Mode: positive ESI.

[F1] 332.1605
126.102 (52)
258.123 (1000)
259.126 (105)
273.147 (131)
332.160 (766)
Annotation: Unassigned. It comes off at 186 s.

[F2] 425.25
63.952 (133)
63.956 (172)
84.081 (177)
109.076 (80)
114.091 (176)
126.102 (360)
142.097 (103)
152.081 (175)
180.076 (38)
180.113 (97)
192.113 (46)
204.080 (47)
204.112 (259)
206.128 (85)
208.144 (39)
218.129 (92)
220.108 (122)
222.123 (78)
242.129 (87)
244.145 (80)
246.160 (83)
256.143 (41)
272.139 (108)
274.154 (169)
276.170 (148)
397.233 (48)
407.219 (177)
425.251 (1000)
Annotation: Small ions: 142.097 C6H12N3O+, 114.091 C6H12NO+, 109.076 C6H9N2+, 84.081 C5H10N+. It comes off at 187 s.

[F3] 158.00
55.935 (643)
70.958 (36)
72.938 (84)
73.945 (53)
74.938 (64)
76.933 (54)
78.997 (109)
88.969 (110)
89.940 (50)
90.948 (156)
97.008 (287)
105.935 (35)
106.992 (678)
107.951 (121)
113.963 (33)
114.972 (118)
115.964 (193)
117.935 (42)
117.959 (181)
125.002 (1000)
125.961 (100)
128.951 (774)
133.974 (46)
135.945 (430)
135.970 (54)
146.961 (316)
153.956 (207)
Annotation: Reads as inorganic or metal-containing ion. Estimated probability 0.80. It comes off at 187 s.

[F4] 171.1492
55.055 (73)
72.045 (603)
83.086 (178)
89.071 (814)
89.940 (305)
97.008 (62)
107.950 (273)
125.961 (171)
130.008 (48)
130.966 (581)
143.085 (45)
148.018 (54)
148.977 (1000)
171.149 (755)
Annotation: Small ions: 89.071 C3H9N2O+, 83.086 C6H11+, 72.045 C3H6NO+, 55.055 C4H7+. It comes off at 188 s.

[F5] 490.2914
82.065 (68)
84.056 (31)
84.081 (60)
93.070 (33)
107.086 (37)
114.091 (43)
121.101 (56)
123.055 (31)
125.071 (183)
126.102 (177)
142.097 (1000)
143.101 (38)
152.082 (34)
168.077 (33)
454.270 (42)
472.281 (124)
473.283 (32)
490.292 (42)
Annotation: Small ions: 142.097 C6H12N3O+, 125.071 C6H9N2O+, 121.101 C9H13+, 84.081 C5H10N+, 82.065 C5H8N+. It comes off at 188 s.

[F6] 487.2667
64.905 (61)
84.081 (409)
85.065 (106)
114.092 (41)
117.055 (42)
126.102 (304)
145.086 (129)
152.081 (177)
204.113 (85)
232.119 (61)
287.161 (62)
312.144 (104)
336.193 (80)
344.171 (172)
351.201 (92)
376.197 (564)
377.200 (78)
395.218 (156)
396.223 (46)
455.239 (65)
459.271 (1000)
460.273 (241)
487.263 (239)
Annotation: Small ions: 85.065 C5H9O+, 84.081 C5H10N+. It comes off at 188 s.

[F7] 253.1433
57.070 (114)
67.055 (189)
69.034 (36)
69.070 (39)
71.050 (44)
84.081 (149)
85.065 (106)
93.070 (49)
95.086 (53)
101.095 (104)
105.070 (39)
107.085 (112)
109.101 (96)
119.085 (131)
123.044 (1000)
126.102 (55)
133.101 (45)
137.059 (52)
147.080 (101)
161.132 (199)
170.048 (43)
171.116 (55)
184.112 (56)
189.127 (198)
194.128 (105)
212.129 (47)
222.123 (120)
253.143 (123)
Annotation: Small ions: 123.044 C7H7O2+, 119.085 C9H11+, 109.101 C8H13+, 107.085 C8H11+, 95.086 C7H11+, 85.065 C5H9O+, 84.081 C5H10N+, 67.055 C5H7+, 57.070 C4H9+. It comes off at 188 s.

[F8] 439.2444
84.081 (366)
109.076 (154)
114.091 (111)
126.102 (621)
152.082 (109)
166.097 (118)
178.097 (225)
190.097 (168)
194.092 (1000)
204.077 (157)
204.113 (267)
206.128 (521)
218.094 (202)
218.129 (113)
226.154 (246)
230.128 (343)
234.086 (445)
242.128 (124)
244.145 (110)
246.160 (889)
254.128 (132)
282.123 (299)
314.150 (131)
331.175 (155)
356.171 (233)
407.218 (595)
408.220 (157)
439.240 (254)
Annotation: Small ions: 166.097 C8H12N3O+, 152.082 C7H10N3O+, 109.076 C6H9N2+, 84.081 C5H10N+. It comes off at 189 s.

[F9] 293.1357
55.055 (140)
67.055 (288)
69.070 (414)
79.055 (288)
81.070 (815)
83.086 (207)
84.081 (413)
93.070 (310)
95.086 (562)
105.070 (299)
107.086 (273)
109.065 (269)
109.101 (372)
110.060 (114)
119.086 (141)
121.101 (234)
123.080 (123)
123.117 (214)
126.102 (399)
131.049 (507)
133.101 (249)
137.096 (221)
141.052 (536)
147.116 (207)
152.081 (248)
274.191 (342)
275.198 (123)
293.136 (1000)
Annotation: Small ions: 133.101 C10H13+, 123.117 C9H15+, 123.080 C8H11O+, 121.101 C9H13+, 119.086 C9H11+, 110.060 C6H8NO+, 109.101 C8H13+, 109.065 C7H9O+, 107.086 C8H11+, 105.070 C8H9+, 95.086 C7H11+, 93.070 C7H9+, 84.081 C5H10N+, 83.086 C6H11+, 81.070 C6H9+, 79.055 C6H7+, 69.070 C5H9+, 67.055 C5H7+, 55.055 C4H7+. It comes off at 189 s.

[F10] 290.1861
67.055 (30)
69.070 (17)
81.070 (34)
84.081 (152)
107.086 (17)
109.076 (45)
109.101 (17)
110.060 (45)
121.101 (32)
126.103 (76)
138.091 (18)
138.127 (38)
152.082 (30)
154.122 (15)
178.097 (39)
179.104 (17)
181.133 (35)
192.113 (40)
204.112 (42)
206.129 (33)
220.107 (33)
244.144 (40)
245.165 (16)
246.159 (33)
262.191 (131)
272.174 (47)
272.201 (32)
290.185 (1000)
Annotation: Small ions: 152.082 C7H10N3O+, 138.091 C8H12NO+, 121.101 C9H13+, 110.060 C6H8NO+, 109.101 C8H13+, 109.076 C6H9N2+, 107.086 C8H11+, 84.081 C5H10N+, 81.070 C6H9+, 69.070 C5H9+, 67.055 C5H7+. It comes off at 189 s.

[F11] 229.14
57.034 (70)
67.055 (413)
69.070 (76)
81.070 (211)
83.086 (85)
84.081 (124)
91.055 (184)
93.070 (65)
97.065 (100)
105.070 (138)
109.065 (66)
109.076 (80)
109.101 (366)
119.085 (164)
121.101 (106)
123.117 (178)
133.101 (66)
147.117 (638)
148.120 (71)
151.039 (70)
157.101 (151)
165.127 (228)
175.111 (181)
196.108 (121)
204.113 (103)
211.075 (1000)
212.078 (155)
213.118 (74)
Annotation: Not annotated. It comes off at 189 s.

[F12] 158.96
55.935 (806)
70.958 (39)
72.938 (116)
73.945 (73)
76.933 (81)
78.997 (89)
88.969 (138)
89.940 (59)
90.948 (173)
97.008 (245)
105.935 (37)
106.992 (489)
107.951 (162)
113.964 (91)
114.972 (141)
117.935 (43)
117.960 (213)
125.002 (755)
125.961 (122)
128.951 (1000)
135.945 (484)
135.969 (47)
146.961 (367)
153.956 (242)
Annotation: Reads as inorganic or metal-containing ion. Estimated probability 0.80. It comes off at 191 s.

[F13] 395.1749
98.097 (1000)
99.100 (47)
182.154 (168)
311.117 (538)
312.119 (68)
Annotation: Small ions: 98.097 C6H12N+. It comes off at 191 s.

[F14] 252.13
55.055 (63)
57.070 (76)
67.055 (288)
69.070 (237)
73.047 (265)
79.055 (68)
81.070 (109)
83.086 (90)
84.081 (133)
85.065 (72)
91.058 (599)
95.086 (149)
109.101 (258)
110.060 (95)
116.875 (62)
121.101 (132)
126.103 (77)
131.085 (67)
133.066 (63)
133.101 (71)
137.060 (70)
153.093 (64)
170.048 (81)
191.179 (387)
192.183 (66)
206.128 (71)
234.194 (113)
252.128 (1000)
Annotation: Small ions: 110.060 C6H8NO+. It comes off at 191 s.

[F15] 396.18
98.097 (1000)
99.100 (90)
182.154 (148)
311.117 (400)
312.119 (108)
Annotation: Small ions: 98.097 C6H12N+. It comes off at 192 s.

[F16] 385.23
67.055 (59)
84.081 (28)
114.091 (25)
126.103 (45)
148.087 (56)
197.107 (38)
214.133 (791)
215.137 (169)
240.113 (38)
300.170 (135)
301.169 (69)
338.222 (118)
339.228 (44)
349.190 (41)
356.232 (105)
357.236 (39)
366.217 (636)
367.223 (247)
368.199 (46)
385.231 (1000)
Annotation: Ion formula probably C22H30N3O3+. The selected precursor is its M+1 isotope peak. Estimated probability 0.76. It comes off at 192 s.

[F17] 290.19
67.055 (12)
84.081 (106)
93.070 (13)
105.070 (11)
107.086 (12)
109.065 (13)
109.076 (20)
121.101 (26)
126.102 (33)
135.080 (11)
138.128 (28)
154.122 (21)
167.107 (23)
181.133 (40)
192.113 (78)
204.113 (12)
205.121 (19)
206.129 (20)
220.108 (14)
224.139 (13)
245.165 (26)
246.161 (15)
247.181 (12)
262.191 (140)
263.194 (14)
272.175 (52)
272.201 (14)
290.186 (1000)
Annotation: Small ions: 138.128 C9H16N+, 107.086 C8H11+, 105.070 C8H9+, 93.070 C7H9+, 84.081 C5H10N+, 67.055 C5H7+. It comes off at 193 s.

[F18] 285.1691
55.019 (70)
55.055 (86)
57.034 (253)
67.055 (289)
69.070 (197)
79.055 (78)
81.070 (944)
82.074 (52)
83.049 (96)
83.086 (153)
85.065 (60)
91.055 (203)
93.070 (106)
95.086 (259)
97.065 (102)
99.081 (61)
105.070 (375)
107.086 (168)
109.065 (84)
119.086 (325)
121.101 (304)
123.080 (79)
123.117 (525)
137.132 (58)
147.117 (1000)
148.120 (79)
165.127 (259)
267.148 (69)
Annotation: Small ions: 147.117 C11H15+, 123.117 C9H15+, 123.080 C8H11O+, 121.101 C9H13+, 119.086 C9H11+, 109.065 C7H9O+, 107.086 C8H11+, 105.070 C8H9+, 99.081 C6H11O+, 97.065 C6H9O+, 95.086 C7H11+, 93.070 C7H9+, 91.055 C7H7+, 85.065 C5H9O+, 83.086 C6H11+, 83.049 C5H7O+, 81.070 C6H9+, 79.055 C6H7+, 69.070 C5H9+, 67.055 C5H7+, 57.034 C3H5O+, 55.055 C4H7+, 55.019 C3H3O+. It comes off at 195 s.

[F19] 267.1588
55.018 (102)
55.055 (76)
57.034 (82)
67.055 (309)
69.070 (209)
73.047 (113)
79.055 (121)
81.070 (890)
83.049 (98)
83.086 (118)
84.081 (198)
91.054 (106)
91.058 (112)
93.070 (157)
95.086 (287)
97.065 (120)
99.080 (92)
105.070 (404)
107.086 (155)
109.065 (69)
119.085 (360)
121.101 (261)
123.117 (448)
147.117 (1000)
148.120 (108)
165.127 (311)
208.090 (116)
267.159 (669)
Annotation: Small ions: 147.117 C11H15+, 123.117 C9H15+, 121.101 C9H13+, 119.085 C9H11+, 109.065 C7H9O+, 107.086 C8H11+, 105.070 C8H9+, 99.080 C6H11O+, 97.065 C6H9O+, 95.086 C7H11+, 93.070 C7H9+, 91.054 C7H7+, 84.081 C5H10N+, 83.086 C6H11+, 83.049 C5H7O+, 81.070 C6H9+, 79.055 C6H7+, 69.070 C5H9+, 67.055 C5H7+, 57.034 C3H5O+, 55.055 C4H7+, 55.018 C3H3O+. It comes off at 195 s.

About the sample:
Organism: Euphorbiaceae
Mass spectrometer: Q-Exactive Plus
Preparation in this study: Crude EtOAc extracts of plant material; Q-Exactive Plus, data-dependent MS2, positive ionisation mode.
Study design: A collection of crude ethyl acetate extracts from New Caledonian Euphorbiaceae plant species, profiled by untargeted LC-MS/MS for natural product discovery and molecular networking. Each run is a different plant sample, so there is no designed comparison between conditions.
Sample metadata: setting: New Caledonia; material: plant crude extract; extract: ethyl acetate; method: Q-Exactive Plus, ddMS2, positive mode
Study: New Caledonian Euphorbiaceae part1
Tags: euphorbiaceae, new-caledonia
